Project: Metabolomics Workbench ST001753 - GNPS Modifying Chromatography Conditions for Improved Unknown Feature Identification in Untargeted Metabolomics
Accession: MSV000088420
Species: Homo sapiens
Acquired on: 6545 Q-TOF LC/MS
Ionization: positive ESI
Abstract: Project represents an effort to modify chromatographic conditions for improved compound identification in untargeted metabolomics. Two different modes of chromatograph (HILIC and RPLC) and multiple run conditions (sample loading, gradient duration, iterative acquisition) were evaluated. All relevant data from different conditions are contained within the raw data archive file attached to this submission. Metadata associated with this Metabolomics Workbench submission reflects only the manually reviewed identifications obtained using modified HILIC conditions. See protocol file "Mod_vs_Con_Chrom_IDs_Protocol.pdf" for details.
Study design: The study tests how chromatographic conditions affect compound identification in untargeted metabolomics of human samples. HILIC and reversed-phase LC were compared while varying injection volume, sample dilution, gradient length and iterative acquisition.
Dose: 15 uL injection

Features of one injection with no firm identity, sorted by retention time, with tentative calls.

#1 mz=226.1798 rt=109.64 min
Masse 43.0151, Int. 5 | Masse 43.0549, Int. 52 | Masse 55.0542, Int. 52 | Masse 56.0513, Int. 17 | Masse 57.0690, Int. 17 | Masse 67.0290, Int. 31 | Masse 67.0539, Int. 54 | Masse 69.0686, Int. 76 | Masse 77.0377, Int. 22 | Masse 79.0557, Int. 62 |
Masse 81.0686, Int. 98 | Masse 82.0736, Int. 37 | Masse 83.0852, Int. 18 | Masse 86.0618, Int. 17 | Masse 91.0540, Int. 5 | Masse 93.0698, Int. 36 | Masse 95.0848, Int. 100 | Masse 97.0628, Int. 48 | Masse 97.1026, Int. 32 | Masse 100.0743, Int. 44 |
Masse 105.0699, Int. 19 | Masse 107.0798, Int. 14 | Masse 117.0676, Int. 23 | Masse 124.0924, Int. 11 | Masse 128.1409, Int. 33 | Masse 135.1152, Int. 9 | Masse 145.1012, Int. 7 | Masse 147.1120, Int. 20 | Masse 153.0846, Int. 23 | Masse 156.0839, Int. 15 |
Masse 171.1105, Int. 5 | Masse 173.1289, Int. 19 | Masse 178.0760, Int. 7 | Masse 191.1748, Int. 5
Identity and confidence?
Composition C13H24NO2+; not identified further.

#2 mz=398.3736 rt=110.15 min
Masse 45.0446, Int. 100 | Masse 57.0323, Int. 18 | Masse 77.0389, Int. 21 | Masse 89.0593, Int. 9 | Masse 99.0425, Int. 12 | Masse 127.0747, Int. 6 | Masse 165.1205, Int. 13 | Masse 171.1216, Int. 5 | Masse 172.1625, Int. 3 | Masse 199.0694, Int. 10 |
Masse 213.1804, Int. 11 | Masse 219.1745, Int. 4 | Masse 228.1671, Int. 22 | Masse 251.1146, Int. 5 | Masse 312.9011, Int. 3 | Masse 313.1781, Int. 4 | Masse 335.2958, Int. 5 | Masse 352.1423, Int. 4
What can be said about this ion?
Small ions: 89.0593 C4H9O2+, 77.0389 C6H5+. Formula candidates: C23H48N3O2+ (score 0.19, explains 47%). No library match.

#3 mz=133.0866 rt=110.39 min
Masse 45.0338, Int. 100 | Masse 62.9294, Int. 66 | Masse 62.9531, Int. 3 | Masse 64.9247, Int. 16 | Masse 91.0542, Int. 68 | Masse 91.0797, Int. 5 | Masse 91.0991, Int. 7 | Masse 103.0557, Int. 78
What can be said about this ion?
Ion formula probably C6H13O3+. May be an in-source fragment. Much of the strong signal is not assigned to this ion.
